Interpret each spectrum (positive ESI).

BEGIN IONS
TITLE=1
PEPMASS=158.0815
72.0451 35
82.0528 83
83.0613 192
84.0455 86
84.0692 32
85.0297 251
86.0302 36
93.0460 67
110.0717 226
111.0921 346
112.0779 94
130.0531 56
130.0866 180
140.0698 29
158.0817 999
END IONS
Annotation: Tentative composition C7H12NO3+. This ion alone may not settle the call. RT = 16 s

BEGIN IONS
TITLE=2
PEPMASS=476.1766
86.0976 369
87.0996 15
132.1018 999 C6H14NO2+
133.0604 21
133.1051 85
153.0188 342 C7H5O4+
154.0229 31
171.0285 14
END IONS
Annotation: Tentative composition C20H30NO12+. Confidence 0.73. RT = 25 s

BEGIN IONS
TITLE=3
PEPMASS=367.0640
143.0323 63 C4H8NaO4+
153.0189 693 C7H5O4+
154.0227 132
155.0239 75
161.0092 71 C5H5O6+
187.0256 49
213.0023 64 C8H5O7+
226.9830 69
231.0211 70
244.9953 66
263.0085 137
349.0510 195
367.0638 999 precursor
END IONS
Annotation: [M+Na]+ of C14H16O10; best candidate, uncertain: Theogallin, O=C(OC1CC(O)(C(=O)O)CC(O)C1O)c1cc(O)c(O)c(O)c1. Confidence 0.69. RT = 27 s.
Candidates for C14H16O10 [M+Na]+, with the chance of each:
Theogallin, O=C(OC1CC(O)(C(=O)O)CC(O)C1O)c1cc(O)c(O)c(O)c1 (69%)
4-O-Galloylquinic acid, O=C(OC1C(O)CC(O)(C(=O)O)CC1O)c1cc(O)c(O)c(O)c1 (13%)
O=C(O)C1(O)CC(O)C(O)C(O)(C(=O)c2cc(O)c(O)c(O)c2)C1 (4%)
O=C(OC1(C(=O)O)CC(O)C(O)C(O)C1)c1cc(O)c(O)c(O)c1 (4%)
not listed (10%)

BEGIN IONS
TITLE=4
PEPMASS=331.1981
84.0456 607
85.0486 81
111.0923 338 C6H11N2+
112.0417 59
112.0761 999 C6H10NO+
129.1029 820 C6H13N2O+
130.0503 216 C5H8NO3+
130.0864 112 C6H12NO2+
130.1077 120
153.0167 257 C5H3N3O3+•
156.1113 93
157.0960 200
158.0807 526 C7H12NO3+
167.0841 150
175.1082 431 C7H15N2O3+
223.0723 114
240.1326 75
241.0791 75
268.1280 396
269.1266 68
313.1862 320 C14H25N4O4+ (loss of H2O)
314.1747 135
END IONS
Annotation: [M+H]+ of C14H26N4O5; a weak lead is CCNC(=O)CCC(N)C(=O)NC(CCC(=O)NCC)C(=O)O or something close to it. Likely class: Carboxylic acids and derivatives. Confidence 0.50. RT = 28 s.
Candidates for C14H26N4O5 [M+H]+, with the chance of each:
CCNC(=O)CCC(N)C(=O)NC(CCC(=O)NCC)C(=O)O (50%)
not listed (50%)

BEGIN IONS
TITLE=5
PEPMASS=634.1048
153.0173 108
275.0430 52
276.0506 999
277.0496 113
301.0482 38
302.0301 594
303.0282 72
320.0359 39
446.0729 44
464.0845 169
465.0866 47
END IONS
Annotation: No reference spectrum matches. Formula candidates: C19H30N3O17P2+ (100% of fragment height). RT = 71 s

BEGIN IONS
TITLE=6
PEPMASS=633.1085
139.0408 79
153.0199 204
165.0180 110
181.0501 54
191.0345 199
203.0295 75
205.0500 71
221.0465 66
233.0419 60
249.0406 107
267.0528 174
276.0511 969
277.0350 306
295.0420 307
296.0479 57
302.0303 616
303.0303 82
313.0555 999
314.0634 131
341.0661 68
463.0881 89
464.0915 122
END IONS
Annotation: Ion formula C28H25O17+; adduct and structure open. A better scan would help confirm this. RT = 105 s

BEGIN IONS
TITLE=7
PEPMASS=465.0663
153.0187 38
231.0299 35
259.0223 200
277.0344 999 C13H9O7+
278.0385 138
303.0135 415
304.0235 68
END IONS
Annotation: C20H17O13+; most likely C20H16O13 as [M+H]+. No structure assigned. Confidence 0.85. RT = 145 s

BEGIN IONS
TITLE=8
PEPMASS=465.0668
139.0396 27
153.0163 37
187.0315 16
215.0373 17
231.0274 48
232.0256 15
257.0052 24
259.0233 225 C13H7O6+
260.0269 34
275.0182 33
276.0271 22
277.0345 999 C13H9O7+
278.0392 171
279.0416 30
285.0038 41
303.0134 534
304.0189 54
END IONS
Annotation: C20H17O13+; most likely C20H16O13 as [M+H]+. No structure assigned. Likely class: Tannins. Confidence 0.85. RT = 147 s

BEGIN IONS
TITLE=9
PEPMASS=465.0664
139.0382 15
153.0203 15
187.0384 16
215.0356 23
231.0284 50 C12H7O5+
256.9992 23
259.0235 260 C13H7O6+
260.0270 35
275.0242 41
276.0248 21
276.9587 14
277.0341 999 C13H9O7+
278.0370 148
279.0408 26
285.0018 27
303.0125 494
304.0177 105
321.0232 16
END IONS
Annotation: C20H17O13+; most likely C20H16O13 as [M+H]+. No structure assigned. Likely class: Tannins. Confidence 0.85. RT = 149 s

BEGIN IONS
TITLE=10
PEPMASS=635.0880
127.0396 23
153.0186 91 C7H5O4+
195.0279 12
259.0235 46 C13H7O6+
276.0265 11
277.0342 999 C13H9O7+
278.0370 159
279.0404 24
303.0140 281
304.0157 53
321.0219 12
447.0572 38
465.0651 25
END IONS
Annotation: C27H23O18+; most likely C27H22O18 as [M+H]+. No structure assigned. Likely class: Tannins. Confidence 0.96. RT = 150 s.
Candidates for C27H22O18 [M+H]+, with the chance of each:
Corilagin, O=C(OC1OC2COC(=O)c3cc(O)c(O)c(O)c3-c3c(cc(O)c(O)c3O)C(=O)OC(C2O)C1O)c1cc(O)c(O)c(O)c1 (30%)
Strictinin, O=C(OC1OC2COC(=O)c3cc(O)c(O)c(O)c3-c3c(cc(O)c(O)c3O)C(=O)OC2C(O)C1O)c1cc(O)c(O)c(O)c1 (9%)
O=C(OC(C(=O)CO)C1OC(=O)c2cc(O)c(O)c(O)c2-c2c(cc(O)c(O)c2O)C(=O)OCC1O)c1cc(O)c(O)c(O)c1 (3%)
not listed (58%)

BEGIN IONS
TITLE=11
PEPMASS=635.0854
127.0409 37
139.0401 38
153.0180 105 C7H5O4+
171.0304 13
181.0494 170 C9H9O4+
182.0515 17
195.0293 27
259.0243 41 C13H7O6+
261.0401 13
276.0264 20
277.0342 999 C13H9O7+
278.0376 138
279.0405 26
303.0132 291
304.0164 38
321.0254 13
331.0802 22
385.0561 11
447.0567 45 C20H15O12+
465.0679 27
END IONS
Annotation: Tentative composition C27H23O18+. A better scan would help confirm this. Confidence 0.60. RT = 163 s.
Candidates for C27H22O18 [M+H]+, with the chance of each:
Corilagin, O=C(OC1OC2COC(=O)c3cc(O)c(O)c(O)c3-c3c(cc(O)c(O)c3O)C(=O)OC(C2O)C1O)c1cc(O)c(O)c(O)c1 (16%)
Strictinin, O=C(OC1OC2COC(=O)c3cc(O)c(O)c(O)c3-c3c(cc(O)c(O)c3O)C(=O)OC2C(O)C1O)c1cc(O)c(O)c(O)c1 (5%)
not listed (79%)

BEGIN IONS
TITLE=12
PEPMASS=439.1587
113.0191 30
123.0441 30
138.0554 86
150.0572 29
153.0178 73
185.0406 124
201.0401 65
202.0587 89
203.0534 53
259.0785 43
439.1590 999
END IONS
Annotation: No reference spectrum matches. Formula candidates: C20H24N4NaO6+ (93% of fragment height). Small ions: 138.0554 C7H8NO2+, 123.0441 C7H7O2+. RT = 177 s

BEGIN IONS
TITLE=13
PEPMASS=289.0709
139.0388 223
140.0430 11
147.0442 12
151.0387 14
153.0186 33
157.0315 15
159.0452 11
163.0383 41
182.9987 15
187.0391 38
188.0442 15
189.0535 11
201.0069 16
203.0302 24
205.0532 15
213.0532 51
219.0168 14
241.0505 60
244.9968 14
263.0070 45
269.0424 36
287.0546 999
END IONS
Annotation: C15H13O6+; most likely C15H12O6 as [M+H]+. No structure assigned. RT = 205 s

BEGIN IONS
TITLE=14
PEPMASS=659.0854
129.1025 40
139.0393 534 C7H7O3+
140.0438 20
147.0446 20
153.0186 128 C7H5O4+
158.0807 193
165.0551 999 C9H9O3+
166.0575 84
175.1083 516
176.1113 39
177.0544 159 C10H9O3+
178.0563 18
181.0515 20
315.0862 186 C17H15O6+
316.0894 50
333.0966 272 C17H17O7+
334.1006 42
485.1106 144
486.1120 38
489.0637 177 C20H18NaO13+
490.0666 47
659.0847 33 precursor
END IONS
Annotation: [M+Na]+ of C27H24O18; a weak lead is 1,2,6-Trigalloylglucose, O=C(OCC1OC(OC(=O)c2cc(O)c(O)c(O)c2)C(OC(=O)c2cc(O)c(O)c(O)c2)C(O)C1O)c1cc(O)c(O)c(O)c1 or something close to it. Confidence 0.53. RT = 211 s

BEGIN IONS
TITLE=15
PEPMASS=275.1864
72.0826 15
103.0553 95 C8H7+
104.0566 21
114.1006 11
123.0432 17
128.1161 47
131.0491 999 C9H7O+
132.0531 100
144.0819 20
148.0746 22
201.1376 61
202.1221 249 C13H16NO+ (loss of C2H7N3)
203.1254 40
219.1511 17
244.1456 22
275.1840 34 precursor
END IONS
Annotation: C15H23N4O+; most likely C15H22N4O as [M+H]+. No structure assigned. Likely class: Cinnamic acids and derivatives. A better scan would help confirm this. Confidence 0.86. RT = 231 s.
Candidates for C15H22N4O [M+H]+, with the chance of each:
CNC(=N)NCCCCNC(=O)C=Cc1ccccc1 (in silico) (17%)
not listed (83%)

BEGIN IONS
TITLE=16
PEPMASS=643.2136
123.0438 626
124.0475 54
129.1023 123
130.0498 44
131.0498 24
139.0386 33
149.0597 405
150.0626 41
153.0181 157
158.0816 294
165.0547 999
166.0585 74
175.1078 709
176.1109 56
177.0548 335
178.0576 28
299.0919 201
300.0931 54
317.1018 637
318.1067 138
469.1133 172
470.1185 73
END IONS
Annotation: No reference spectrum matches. Formula candidates: C31H35N2O13+ (95% of fragment height). Small ions: 158.0816 C7H12NO3+, 129.1023 C6H13N2O+. RT = 234 s

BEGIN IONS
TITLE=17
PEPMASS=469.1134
123.0436 100 C7H7O2+
135.0425 15
139.0392 999 C7H7O3+
140.0435 102
147.0452 17
149.0592 28
151.0403 84
153.0170 77
163.0386 131 C9H7O3+
165.0546 209 C9H9O3+
166.0560 13
177.0569 37
179.0700 17
205.0516 20
289.0706 103 C15H13O6+
290.0699 29
304.0536 14
317.0975 20
318.1105 14
END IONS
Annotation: [M+H]+ of C24H20O10; best candidate, uncertain: Epigallocatechin 3-O-caffeate, O=C(C=Cc1ccc(O)c(O)c1)OC1Cc2c(O)cc(O)cc2OC1c1cc(O)c(O)c(O)c1. Likely class: Flavonoids. Confidence 0.51. RT = 235 s.
Candidates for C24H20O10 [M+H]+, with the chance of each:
Epigallocatechin 3-O-caffeate, O=C(C=Cc1ccc(O)c(O)c1)OC1Cc2c(O)cc(O)cc2OC1c1cc(O)c(O)c(O)c1 (51%)
not listed (49%)

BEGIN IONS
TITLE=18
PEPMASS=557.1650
139.0389 995 C7H7O3+
151.0402 131
153.0183 999 C7H5O4+
154.0232 118
163.0397 277 C9H7O3+
177.0546 92 C10H9O3+
181.0500 232 C9H9O4+
189.0537 259
193.0866 486 C11H13O3+
205.0489 293 C11H9O4+
205.0843 241
219.1016 137 C13H15O3+
231.1025 143 C14H15O3+
237.1120 333 C13H17O4+
287.0545 97 C15H11O6+
289.0706 100 C15H13O6+
301.0714 319 C16H13O6+
343.1182 671 C19H19O6+
344.1225 163
361.1272 129 C19H21O7+
369.1331 92 C21H21O6+
387.1444 357 C21H23O7+
END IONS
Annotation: C28H29O12+; most likely C28H28O12 as [M+H]+. No structure assigned. Confidence 0.88. RT = 248 s

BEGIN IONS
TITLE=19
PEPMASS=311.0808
92.0498 224 C6H6N+ (piece *c1ccc(N)cc1)
93.0549 27
108.0448 373 C6H6NO+
109.0475 23
110.0600 20
120.0538 23
124.0512 24
125.0566 25
126.0671 17
127.0508 34
141.0530 37
154.0596 73
155.0666 67
156.0108 302 C6H6NO2S+ (piece *S(=O)(=O)c1ccc(N)cc1)
156.0768 999 C6H10N3O2+ (piece *Nc1cc(OC)nc(OC)n1)
157.0112 16
157.0787 64
173.0584 74
218.0238 79 C6H8N3O4S+ (piece *S(=O)(=O)Nc1cc(OC)nc(OC)n1)
230.0818 35
245.1024 88
311.0809 165 precursor
END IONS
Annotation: [M+H]+ of C12H14N4O4S, probably Sulfadimethoxine, COc1cc(NS(=O)(=O)c2ccc(N)cc2)nc(OC)n1. Confidence 0.79. RT = 264 s.
Candidates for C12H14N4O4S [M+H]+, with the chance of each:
Sulfadimethoxine, COc1cc(NS(=O)(=O)c2ccc(N)cc2)nc(OC)n1 (79%)
sulphamoprine, COc1cc(OC)nc(NS(=O)(=O)c2ccc(N)cc2)n1 (9%)
Sulfadoxine, COc1ncnc(NS(=O)(=O)c2ccc(N)cc2)c1OC (5%)
not listed (7%)

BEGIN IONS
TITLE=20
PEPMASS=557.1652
139.0389 999 C7H7O3+
140.0418 103
151.0389 141 C8H7O3+
153.0181 823 C7H5O4+
163.0388 457 C9H7O3+
181.0495 140 C9H9O4+
181.0847 98
189.0541 182 C11H9O3+
193.0862 485 C11H13O3+
205.0496 563 C11H9O4+
205.0866 192 C12H13O3+
219.1019 146 C13H15O3+
231.1007 120
237.1119 230 C13H17O4+
289.0687 107
301.0716 477 C16H13O6+
325.1079 93 C19H17O5+
343.1178 724 C19H19O6+
344.1216 164
361.1279 121 C19H21O7+
369.1342 97 C21H21O6+
387.1450 240 C21H23O7+
END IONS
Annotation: C28H29O12+; most likely C28H28O12 as [M+H]+. No structure assigned. Confidence 0.88. RT = 267 s

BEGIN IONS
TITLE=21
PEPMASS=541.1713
123.0443 472 C7H7O2+
139.0388 222 C7H7O3+
147.0447 169 C9H7O2+
151.0402 172
153.0182 999 C7H5O4+
154.0230 102
163.0410 150
165.0533 222
189.0545 137 C11H9O3+
193.0855 384 C11H13O3+
205.0853 175 C12H13O3+
219.1022 151 C13H15O3+
237.1117 204 C13H17O4+
273.0738 89
285.0759 218 C16H13O5+
327.1229 253 C19H19O5+
328.1229 109
329.1024 109 C18H17O6+
345.1349 206 C19H21O6+
346.1382 66
371.1493 244 C21H23O6+
389.1598 160 C21H25O7+
END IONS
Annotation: C28H29O11+; most likely C28H28O11 as [M+H]+. No structure assigned. Confidence 0.76. RT = 270 s

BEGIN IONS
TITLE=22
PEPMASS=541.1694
123.0429 68
139.0389 999 C7H7O3+
140.0415 57
151.0389 646 C8H7O3+
152.0445 70
153.0178 345 C7H5O4+
153.0531 44
163.0390 327 C9H7O3+
181.0520 34
219.1002 36
220.1023 34
221.0869 41
221.1179 466 C13H17O3+
222.1196 90
232.1010 35
233.1180 91 C14H17O3+
301.0693 121
319.0789 127
371.1479 60 C21H23O6+
END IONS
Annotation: Ion formula C28H29O11+; adduct and structure open. A better scan would help confirm this. Confidence 0.91. RT = 294 s

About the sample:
Source given for the study: food metagenome
MS platform: maXis
Study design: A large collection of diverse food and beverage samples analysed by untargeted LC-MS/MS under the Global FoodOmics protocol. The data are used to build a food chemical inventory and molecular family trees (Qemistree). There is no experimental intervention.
This injection: method: dilution 5x; material: Silver Needles
Study: GFOP - subsets - Qemistree
Keywords: food, global foodomics
